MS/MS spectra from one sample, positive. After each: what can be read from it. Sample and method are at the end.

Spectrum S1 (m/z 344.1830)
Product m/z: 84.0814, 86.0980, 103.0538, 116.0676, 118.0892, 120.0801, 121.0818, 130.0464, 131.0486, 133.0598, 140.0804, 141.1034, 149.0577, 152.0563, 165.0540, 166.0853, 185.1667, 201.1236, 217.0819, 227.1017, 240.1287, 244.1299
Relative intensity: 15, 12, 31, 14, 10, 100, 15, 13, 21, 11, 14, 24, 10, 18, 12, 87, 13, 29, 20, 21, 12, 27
ion: C5H10N+, -, C8H7+, -, -, C8H10N+, -, C3H9NNaO3+, C9H7O+, -, -, -, C7H10NaO2+, -, C9H9O3+, C9H12NO2+, -, C12H18NaO+, C11H14NaO3+, C13H16NaO2+, -, C13H19NNaO2+
Best ion formula, uncertain: C18H27NNaO4+. Confidence 0.58. tR 0.8 min.
Ranked candidates for C18H27NO4 [M+Na]+: 3-hydroxynonanoyl phenylalanine, CCCCCCC(O)CC(=O)NC(Cc1ccccc1)C(=O)O (in silico): 0.04 | CC(O)CCCCCCC(=O)NC(Cc1ccccc1)C(=O)O (in silico): 0.03 | CCC(O)CCCCCC(=O)NC(Cc1ccccc1)C(=O)O (in silico): 0.03 | CCCCC(O)CCCC(=O)NC(Cc1ccccc1)C(=O)O (in silico): 0.03 | other: 0.87

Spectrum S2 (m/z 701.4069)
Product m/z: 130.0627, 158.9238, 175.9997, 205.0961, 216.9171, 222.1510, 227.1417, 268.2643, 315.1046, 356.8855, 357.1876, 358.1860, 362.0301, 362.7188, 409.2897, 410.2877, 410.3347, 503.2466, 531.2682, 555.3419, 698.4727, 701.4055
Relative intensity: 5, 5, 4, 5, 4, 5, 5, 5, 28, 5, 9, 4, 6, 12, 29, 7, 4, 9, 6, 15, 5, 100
Best ion formula, uncertain: C34H62NaO13+. tR 7.6 min.

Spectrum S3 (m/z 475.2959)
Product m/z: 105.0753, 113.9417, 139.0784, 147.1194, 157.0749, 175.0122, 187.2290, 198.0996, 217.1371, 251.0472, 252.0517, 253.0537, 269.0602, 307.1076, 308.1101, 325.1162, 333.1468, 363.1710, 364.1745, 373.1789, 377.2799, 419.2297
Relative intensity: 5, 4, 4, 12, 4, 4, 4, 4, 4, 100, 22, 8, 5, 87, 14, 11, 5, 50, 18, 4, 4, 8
Ion formula C28H44O4P+; adduct and structure open. tR 8.4 min.

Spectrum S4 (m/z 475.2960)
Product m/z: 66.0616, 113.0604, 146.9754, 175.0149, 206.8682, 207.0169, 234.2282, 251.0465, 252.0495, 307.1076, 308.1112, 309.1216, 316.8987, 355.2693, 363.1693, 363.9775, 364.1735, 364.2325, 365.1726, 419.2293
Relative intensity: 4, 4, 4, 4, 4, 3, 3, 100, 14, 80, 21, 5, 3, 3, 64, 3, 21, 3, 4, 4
ion: -, -, -, -, -, -, -, -, -, C16H20O4P+, -, C16H22O4P+, -, -, C20H28O4P+, -, -, -, -, -
C28H44O4P+; most likely C28H43O4P as [M+H]+. No structure assigned. Likely class: Organic phosphoric acids and derivatives. Confidence 0.87. tR 8.4 min.
Ranked candidates for C28H43O4P [M+H]+: bis(2,4-ditert-butylphenyl) hydrogen phosphate, CC(C)(C)c1ccc(OP(=O)(O)Oc2ccc(C(C)(C)C)cc2C(C)(C)C)c(C(C)(C)C)c1: 0.30 | bis(2,6-ditert-butylphenyl) hydrogen phosphate, CC(C)(C)c1cccc(C(C)(C)C)c1OP(=O)(O)Oc1c(C(C)(C)C)cccc1C(C)(C)C: 0.07 | CC(C)(C)CC(C)(C)c1ccc(OP(=O)(O)Oc2ccc(C(C)(C)CC(C)(C)C)cc2)cc1: 0.04 | bis(3,5-ditert-butylphenyl) hydrogen phosphate, CC(C)(C)c1cc(OP(=O)(O)Oc2cc(C(C)(C)C)cc(C(C)(C)C)c2)cc(C(C)(C)C)c1: 0.03 | other: 0.56

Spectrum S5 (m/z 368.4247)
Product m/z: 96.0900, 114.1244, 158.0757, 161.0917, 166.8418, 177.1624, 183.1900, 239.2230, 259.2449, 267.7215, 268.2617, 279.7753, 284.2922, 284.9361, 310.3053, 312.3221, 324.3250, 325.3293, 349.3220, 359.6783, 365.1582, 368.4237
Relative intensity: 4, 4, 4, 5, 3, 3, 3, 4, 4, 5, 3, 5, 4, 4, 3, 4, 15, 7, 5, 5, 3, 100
Best ion formula, uncertain: C25H54N+. tR 10.0 min.

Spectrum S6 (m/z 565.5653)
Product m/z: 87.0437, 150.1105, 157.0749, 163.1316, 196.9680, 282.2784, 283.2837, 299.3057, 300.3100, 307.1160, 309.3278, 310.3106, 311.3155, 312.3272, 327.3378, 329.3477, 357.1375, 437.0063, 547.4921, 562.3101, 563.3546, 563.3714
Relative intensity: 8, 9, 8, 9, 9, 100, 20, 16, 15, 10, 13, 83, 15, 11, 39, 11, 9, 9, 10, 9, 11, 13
ion: C4H7O2+, -, -, -, -, C18H36NO+, -, C18H39N2O+, -, -, C20H41N2+, C20H40NO+, -, C20H42NO+, C20H43N2O+, -, -, -, -, -, -, -
Best ion formula, uncertain: C36H73N2O2+. Confidence 0.58. tR 10.5 min.
Ranked candidates for C36H72N2O2 [M+H]+: N-[2-(hexadecanoylamino)ethyl]octadecanamide, CCCCCCCCCCCCCCCCCC(=O)NCCNC(=O)CCCCCCCCCCCCCCC: 0.29 | N-[4-(hexadecanoylamino)butyl]hexadecanamide, CCCCCCCCCCCCCCCC(=O)NCCCCNC(=O)CCCCCCCCCCCCCCC: 0.11 | other: 0.60

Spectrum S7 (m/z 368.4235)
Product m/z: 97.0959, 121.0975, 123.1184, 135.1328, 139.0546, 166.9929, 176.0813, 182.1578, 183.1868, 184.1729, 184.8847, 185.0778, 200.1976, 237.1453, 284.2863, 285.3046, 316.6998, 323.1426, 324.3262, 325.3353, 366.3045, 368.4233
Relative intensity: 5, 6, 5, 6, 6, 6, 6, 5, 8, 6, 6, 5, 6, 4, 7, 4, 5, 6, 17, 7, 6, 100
Best ion formula, uncertain: C25H54N+. This scan alone may not settle the call. tR 10.5 min.

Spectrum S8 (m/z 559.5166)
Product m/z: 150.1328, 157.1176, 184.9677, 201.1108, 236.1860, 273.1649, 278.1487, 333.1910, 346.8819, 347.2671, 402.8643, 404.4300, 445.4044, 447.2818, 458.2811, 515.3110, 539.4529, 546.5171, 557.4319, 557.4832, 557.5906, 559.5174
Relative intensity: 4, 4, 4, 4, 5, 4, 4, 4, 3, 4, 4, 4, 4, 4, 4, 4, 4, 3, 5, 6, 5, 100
Ion formula C34H68N2NaO2+; adduct and structure open. Another ion of the same compound would help confirm this. tR 10.6 min.

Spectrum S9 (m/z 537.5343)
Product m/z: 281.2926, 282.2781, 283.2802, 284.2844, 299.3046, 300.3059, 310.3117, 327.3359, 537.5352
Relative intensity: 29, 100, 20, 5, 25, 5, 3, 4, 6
ion: C18H37N2+, C18H36NO+, -, -, C18H39N2O+, -, -, -, C34H69N2O2+ precursor
C34H69N2O2+; most likely C34H68N2O2 as [M+H]+. No structure assigned. This scan alone may not settle the call. Confidence 0.76. tR 10.6 min.
Ranked candidates for C34H68N2O2 [M+H]+: N-[2-(hexadecanoylamino)ethyl]hexadecanamide, CCCCCCCCCCCCCCCC(=O)NCCNC(=O)CCCCCCCCCCCCCCC: 0.31 | 2-hexyl-N-[2-(2-hexyldecanoylamino)ethyl]decanamide, CCCCCCCCC(CCCCCC)C(=O)NCCNC(=O)C(CCCCCC)CCCCCCCC: 0.04 | other: 0.65

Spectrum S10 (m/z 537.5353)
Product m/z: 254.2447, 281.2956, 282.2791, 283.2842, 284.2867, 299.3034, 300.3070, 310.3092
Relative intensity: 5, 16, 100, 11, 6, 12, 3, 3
ion: -, C18H37N2+, C18H36NO+, -, -, C18H39N2O+, -, -
Tentatively N-[2-(hexadecanoylamino)ethyl]hexadecanamide, CCCCCCCCCCCCCCCC(=O)NCCNC(=O)CCCCCCCCCCCCCCC or a related isomer (C34H68N2O2, [M+H]+). Likely class: Fatty Acyls. Confidence 0.65. tR 10.6 min.
Ranked candidates for C34H68N2O2 [M+H]+: N-[2-(hexadecanoylamino)ethyl]hexadecanamide, CCCCCCCCCCCCCCCC(=O)NCCNC(=O)CCCCCCCCCCCCCCC: 0.65 | other: 0.35

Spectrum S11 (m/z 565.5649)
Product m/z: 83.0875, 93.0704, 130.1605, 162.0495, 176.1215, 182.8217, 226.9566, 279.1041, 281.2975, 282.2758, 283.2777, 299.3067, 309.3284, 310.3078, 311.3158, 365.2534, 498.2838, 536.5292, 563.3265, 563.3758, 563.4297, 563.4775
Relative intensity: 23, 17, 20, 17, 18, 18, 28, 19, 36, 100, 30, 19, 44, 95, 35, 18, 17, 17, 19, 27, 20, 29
Best ion formula, uncertain: C36H73N2O2+. This scan alone may not settle the call. tR 11.0 min.

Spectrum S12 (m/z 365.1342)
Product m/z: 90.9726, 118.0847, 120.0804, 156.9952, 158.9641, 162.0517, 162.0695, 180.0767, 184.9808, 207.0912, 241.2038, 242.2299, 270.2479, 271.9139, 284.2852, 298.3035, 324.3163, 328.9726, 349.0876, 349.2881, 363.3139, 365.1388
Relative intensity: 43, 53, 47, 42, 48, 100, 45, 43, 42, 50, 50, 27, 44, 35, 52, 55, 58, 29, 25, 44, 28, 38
Low-mass fragments fit 120.0804 C8H10N+, 118.0847 C5H12NO2+. Often a marker: 120.0804 (phenylalanine immonium); isomers are possible. Formula: undetermined. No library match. tR 12.3 min.

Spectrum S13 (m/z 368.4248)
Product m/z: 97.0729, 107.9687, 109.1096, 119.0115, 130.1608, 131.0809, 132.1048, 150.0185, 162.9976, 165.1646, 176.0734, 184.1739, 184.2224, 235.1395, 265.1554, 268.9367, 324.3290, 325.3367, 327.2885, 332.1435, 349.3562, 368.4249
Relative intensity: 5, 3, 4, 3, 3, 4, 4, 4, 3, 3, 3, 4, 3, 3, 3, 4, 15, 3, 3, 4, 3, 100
Best ion formula, uncertain: C25H54N+. tR 12.6 min.

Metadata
Species: Pseudomonas aeruginosa
Instrument: maXis
Preparation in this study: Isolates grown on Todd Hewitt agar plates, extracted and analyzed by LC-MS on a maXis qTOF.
Run details: material: clinical isolate from cystic fibrosis patient; medium: Todd Hewitt agar
Dataset: CF Strains Todd Hewitt Agar
Tags: Cystic fibrosis, bacterial isolates
Accession: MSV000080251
